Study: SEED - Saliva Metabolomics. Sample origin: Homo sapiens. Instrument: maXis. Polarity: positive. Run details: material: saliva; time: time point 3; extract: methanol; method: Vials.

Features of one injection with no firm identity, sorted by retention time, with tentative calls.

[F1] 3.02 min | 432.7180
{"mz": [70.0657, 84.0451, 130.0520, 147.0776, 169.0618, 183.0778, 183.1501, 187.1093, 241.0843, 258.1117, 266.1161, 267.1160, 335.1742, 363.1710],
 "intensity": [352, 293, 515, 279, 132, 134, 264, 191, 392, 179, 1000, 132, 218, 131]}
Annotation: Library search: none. Formula: undetermined. Fragments with one fitting formula: 84.0451 C4H6NO+, 70.0657 C4H8N+. Often a marker: 84.0451 (glutamate or glutamine fragment), 70.0657 (proline immonium); isomers are possible.

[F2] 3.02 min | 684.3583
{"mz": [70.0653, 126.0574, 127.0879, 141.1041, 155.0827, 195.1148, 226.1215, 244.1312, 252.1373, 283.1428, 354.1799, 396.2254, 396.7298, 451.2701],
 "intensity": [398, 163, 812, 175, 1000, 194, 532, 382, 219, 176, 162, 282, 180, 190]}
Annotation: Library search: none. Formula: undetermined. Fragments with one fitting formula: 127.0879 C6H11N2O+, 70.0653 C4H8N+. Often a marker: 70.0653 (proline immonium); isomers are possible.

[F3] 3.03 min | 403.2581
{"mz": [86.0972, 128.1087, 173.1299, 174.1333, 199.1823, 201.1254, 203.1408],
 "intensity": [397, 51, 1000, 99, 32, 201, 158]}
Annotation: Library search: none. Ranked ion formulas (unconfirmed): C23H35N2O4+ 0.18. Fragments with one fitting formula: 86.0972 C5H12N+. Often a marker: 86.0972 (leucine or isoleucine immonium); isomers are possible.

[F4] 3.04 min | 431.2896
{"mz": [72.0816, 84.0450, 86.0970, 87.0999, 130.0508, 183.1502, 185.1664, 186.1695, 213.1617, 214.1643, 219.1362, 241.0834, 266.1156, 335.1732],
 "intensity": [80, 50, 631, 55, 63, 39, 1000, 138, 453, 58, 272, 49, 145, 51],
 "annotation": ["C4H10N+", "C4H6NO+", "C5H12N+", "", "C5H8NO3+", "", "C10H21N2O+", "", "C11H21N2O2+", "", "C9H19N2O4+", "", "", ""]}
Annotation: Ion C20H39N4O6+, likely [M+H]+ of C20H38N4O6; structure open. Likely class: Polypeptides. Estimated probability 0.82.

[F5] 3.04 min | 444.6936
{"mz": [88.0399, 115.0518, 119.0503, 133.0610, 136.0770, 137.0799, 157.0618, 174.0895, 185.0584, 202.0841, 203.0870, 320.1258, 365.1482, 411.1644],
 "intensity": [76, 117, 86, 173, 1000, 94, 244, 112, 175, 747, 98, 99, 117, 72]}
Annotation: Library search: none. Formula: undetermined. Fragments with one fitting formula: 136.0770 C8H10NO+, 88.0399 C3H6NO2+. Often a marker: 136.0770 (tyrosine immonium); isomers are possible.

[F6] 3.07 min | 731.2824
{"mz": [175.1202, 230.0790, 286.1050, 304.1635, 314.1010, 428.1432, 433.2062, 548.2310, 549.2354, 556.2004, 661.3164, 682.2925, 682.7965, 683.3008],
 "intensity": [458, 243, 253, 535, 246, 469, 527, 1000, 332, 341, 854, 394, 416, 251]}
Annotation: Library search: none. Formula: undetermined.

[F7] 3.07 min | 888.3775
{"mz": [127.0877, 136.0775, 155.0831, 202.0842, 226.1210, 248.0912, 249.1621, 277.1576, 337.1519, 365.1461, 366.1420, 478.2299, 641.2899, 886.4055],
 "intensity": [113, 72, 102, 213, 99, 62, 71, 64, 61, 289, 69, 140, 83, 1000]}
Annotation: Tentative composition C39H54N9O15+. This scan alone may not settle the call.

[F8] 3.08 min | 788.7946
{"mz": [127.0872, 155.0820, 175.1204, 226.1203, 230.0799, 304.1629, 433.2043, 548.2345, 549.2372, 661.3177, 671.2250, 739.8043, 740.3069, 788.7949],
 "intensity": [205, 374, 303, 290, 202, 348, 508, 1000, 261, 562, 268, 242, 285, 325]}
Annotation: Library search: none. Formula: undetermined.

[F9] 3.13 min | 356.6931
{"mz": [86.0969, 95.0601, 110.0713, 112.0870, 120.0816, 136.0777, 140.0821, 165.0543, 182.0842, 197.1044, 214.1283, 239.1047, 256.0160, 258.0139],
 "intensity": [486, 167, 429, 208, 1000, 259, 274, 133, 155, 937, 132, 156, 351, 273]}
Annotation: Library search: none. Formula: undetermined. Fragments with one fitting formula: 120.0816 C8H10N+, 110.0713 C5H8N3+, 95.0601 C5H7N2+, 86.0969 C5H12N+. Often a marker: 120.0816 (phenylalanine immonium), 110.0713 (histidine immonium), 86.0969 (leucine or isoleucine immonium); isomers are possible.

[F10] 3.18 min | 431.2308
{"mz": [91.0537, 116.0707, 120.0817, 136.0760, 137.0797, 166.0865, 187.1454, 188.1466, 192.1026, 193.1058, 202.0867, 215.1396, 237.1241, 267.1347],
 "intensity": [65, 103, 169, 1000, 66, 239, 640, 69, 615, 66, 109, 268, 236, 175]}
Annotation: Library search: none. Formula: undetermined. Fragments with one fitting formula: 120.0817 C8H10N+, 116.0707 C5H10NO2+. Often a marker: 120.0817 (phenylalanine immonium); isomers are possible.

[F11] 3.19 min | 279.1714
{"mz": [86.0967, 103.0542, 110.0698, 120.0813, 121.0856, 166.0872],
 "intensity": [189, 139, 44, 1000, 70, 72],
 "annotation": ["C5H12N+", "C8H7+", "", "C8H10N+", "", "C9H12NO2+"]}
Annotation: [M+H]+ of C15H22N2O3; a weak lead is H-Phe-Leu-OH, CC(C)CC(NC(=O)C(N)Cc1ccccc1)C(=O)O or something close to it. Likely class: Carboxylic acids and derivatives. Estimated probability 0.54.

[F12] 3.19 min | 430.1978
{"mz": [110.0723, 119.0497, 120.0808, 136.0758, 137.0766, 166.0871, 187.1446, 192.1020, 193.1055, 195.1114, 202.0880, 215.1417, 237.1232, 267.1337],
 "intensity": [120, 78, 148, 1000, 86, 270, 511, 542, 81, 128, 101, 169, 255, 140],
 "annotation": ["C5H8N3+", "C8H7O+", "C8H10N+", "C8H10NO+", "", "C9H12NO2+", "C9H19N2O2+", "C11H14NO2+", "", "", "C12H12NO2+", "C13H17N3+•", "C12H17N2O3+", "C13H19N2O4+"]}
Annotation: [M+H]+ of C22H27N3O6; probably Tyr-Thr-Phe, CC(O)C(NC(=O)C(N)Cc1ccc(O)cc1)C(=O)NC(Cc1ccccc1)C(=O)O or a near isomer. Likely class: Carboxylic acids and derivatives. Estimated probability 0.71.
Structure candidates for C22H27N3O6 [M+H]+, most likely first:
  Tyr-Thr-Phe, CC(O)C(NC(=O)C(N)Cc1ccc(O)cc1)C(=O)NC(Cc1ccccc1)C(=O)O: 71%
  not listed: 29%

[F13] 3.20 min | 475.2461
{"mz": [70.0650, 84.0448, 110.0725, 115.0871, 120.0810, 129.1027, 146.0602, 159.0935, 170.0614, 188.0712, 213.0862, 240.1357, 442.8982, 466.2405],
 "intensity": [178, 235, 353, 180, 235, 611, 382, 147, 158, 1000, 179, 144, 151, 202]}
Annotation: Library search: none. Formula: undetermined. Fragments with one fitting formula: 120.0810 C8H10N+, 115.0871 C5H11N2O+, 84.0448 C4H6NO+, 70.0650 C4H8N+. Often a marker: 120.0810 (phenylalanine immonium), 84.0448 (glutamate or glutamine fragment), 70.0650 (proline immonium); isomers are possible.

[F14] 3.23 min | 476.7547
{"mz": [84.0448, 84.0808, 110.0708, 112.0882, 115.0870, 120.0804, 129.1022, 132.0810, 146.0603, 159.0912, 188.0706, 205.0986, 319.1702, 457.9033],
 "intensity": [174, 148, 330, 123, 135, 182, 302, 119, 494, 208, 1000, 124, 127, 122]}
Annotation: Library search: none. Formula: undetermined. Fragments with one fitting formula: 132.0810 C9H10N+, 115.0870 C5H11N2O+, 84.0808 C5H10N+, 84.0448 C4H6NO+. Often a marker: 84.0448 (glutamate or glutamine fragment); isomers are possible.

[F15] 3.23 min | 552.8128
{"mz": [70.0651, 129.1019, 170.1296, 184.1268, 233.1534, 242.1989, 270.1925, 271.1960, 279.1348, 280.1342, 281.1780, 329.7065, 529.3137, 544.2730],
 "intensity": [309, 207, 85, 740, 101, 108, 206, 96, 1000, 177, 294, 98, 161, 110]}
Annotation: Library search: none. Formula: undetermined. Fragments with one fitting formula: 70.0651 C4H8N+. Often a marker: 70.0651 (proline immonium); isomers are possible.

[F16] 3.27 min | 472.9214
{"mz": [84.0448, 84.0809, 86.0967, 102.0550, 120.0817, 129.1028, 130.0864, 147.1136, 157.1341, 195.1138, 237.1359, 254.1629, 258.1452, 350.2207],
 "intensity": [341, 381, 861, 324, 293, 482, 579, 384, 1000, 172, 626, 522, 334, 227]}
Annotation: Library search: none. Formula: undetermined. Fragments with one fitting formula: 120.0817 C8H10N+, 102.0550 C4H8NO2+, 86.0967 C5H12N+, 84.0809 C5H10N+, 84.0448 C4H6NO+. Often a marker: 120.0817 (phenylalanine immonium), 86.0967 (leucine or isoleucine immonium), 84.0809 (lysine or pipecolate immonium); isomers are possible.

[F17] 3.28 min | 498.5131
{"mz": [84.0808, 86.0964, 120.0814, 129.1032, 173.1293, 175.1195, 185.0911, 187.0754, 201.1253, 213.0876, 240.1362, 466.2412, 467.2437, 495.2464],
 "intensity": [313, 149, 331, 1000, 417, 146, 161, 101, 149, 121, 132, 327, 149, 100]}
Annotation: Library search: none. Formula: undetermined. Fragments with one fitting formula: 129.1032 C6H13N2O+, 120.0814 C8H10N+, 86.0964 C5H12N+, 84.0808 C5H10N+. Often a marker: 120.0814 (phenylalanine immonium), 84.0808 (lysine or pipecolate immonium); isomers are possible.

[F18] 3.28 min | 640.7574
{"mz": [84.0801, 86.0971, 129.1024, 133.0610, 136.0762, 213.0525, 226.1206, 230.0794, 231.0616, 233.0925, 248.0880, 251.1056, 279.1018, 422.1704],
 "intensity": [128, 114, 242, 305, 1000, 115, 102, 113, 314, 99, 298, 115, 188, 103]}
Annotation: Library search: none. Formula: undetermined. Fragments with one fitting formula: 86.0971 C5H12N+, 84.0801 C5H10N+.

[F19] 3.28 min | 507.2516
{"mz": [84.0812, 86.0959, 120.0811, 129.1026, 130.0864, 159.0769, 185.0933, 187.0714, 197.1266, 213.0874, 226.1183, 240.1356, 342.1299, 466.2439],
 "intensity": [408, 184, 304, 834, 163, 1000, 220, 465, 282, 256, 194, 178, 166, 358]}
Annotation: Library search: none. Formula: undetermined. Fragments with one fitting formula: 120.0811 C8H10N+, 86.0959 C5H12N+, 84.0812 C5H10N+. Often a marker: 120.0811 (phenylalanine immonium), 86.0959 (leucine or isoleucine immonium), 84.0812 (lysine or pipecolate immonium); isomers are possible.

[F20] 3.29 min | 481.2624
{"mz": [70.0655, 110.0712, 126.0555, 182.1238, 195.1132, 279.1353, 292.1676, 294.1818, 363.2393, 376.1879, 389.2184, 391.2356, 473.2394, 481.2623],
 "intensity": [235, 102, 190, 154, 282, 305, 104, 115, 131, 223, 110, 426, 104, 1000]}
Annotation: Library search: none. Formula: undetermined. Fragments with one fitting formula: 110.0712 C5H8N3+, 70.0655 C4H8N+. Often a marker: 110.0712 (histidine immonium), 70.0655 (proline immonium); isomers are possible.

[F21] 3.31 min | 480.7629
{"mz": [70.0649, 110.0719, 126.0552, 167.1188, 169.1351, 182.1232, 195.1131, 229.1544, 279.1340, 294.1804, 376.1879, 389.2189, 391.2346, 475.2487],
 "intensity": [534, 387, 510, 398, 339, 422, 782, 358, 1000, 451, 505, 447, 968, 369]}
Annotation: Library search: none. Formula: undetermined. Fragments with one fitting formula: 169.1351 C9H17N2O+, 70.0649 C4H8N+. Often a marker: 70.0649 (proline immonium); isomers are possible.

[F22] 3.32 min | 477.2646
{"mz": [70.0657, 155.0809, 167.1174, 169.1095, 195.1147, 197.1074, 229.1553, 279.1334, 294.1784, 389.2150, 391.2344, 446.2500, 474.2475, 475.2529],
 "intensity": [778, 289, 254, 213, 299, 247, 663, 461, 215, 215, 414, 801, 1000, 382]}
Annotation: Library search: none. Formula: undetermined. Fragments with one fitting formula: 70.0657 C4H8N+. Often a marker: 70.0657 (proline immonium); isomers are possible.

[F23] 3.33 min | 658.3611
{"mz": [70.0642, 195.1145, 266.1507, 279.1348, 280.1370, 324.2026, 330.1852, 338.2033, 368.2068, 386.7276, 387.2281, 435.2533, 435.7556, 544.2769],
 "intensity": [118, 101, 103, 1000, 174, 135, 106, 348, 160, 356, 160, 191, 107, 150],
 "annotation": ["C4H8N+", "C10H15N2O2+", "C13H20N3O3+", "", "", "", "C23H24NO+", "C12H28N5O6+", "", "", "", "", "", "C27H38N5O7+"]}
Annotation: Tentative composition C32H48N7O8+. Estimated probability 0.67.

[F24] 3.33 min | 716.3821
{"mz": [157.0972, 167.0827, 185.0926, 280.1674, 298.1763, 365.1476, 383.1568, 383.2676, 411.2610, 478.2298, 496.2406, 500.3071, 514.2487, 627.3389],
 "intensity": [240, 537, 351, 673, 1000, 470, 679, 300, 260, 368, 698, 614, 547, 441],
 "annotation": ["C7H13N2O2+", "C8H11N2O2+", "C8H13N2O3+", "C14H22N3O3+", "C14H24N3O4+", "", "", "", "", "", "", "", "", "C28H47N6O10+ loss of C3H7NO2"]}
Annotation: Ion C31H54N7O12+, likely [M+H]+ of C31H53N7O12; structure open. Estimated probability 0.81.

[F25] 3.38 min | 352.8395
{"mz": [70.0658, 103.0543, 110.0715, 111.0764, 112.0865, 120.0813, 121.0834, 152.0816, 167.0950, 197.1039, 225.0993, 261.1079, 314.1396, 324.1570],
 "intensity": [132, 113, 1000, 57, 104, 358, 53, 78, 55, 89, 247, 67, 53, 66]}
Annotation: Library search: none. Formula: undetermined. Fragments with one fitting formula: 120.0813 C8H10N+, 103.0543 C8H7+, 70.0658 C4H8N+. Often a marker: 120.0813 (phenylalanine immonium); isomers are possible.

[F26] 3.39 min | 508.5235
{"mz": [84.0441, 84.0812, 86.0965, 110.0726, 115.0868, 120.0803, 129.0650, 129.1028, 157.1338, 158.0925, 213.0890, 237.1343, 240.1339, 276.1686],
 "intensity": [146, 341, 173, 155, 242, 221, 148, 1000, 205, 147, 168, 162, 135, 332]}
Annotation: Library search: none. Formula: undetermined. Fragments with one fitting formula: 158.0925 C6H12N3O2+, 115.0868 C5H11N2O+, 86.0965 C5H12N+, 84.0812 C5H10N+, 84.0441 C4H6NO+. Often a marker: 86.0965 (leucine or isoleucine immonium), 84.0812 (lysine or pipecolate immonium); isomers are possible.

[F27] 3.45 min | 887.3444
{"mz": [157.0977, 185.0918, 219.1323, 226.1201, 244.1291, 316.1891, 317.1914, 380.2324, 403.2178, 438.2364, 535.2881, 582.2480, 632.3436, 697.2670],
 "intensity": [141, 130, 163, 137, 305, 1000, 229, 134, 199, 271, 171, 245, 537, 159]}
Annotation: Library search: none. Formula: undetermined.

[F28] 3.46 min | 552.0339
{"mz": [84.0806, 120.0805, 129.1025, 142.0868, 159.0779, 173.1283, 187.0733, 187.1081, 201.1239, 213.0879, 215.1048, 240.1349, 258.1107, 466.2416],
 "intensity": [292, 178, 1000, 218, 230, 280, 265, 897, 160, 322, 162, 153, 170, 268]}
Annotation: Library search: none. Formula: undetermined. Fragments with one fitting formula: 120.0805 C8H10N+, 84.0806 C5H10N+. Often a marker: 120.0805 (phenylalanine immonium), 84.0806 (lysine or pipecolate immonium); isomers are possible.

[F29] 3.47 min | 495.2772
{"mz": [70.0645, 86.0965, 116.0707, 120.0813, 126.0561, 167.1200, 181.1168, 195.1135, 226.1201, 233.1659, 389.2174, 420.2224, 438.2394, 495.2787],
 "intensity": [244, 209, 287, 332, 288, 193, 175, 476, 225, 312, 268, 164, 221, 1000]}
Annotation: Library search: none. Formula: undetermined. Fragments with one fitting formula: 126.0561 C6H8NO2+, 120.0813 C8H10N+, 116.0707 C5H10NO2+, 86.0965 C5H12N+, 70.0645 C4H8N+. Often a marker: 120.0813 (phenylalanine immonium), 86.0965 (leucine or isoleucine immonium), 70.0645 (proline immonium); isomers are possible.
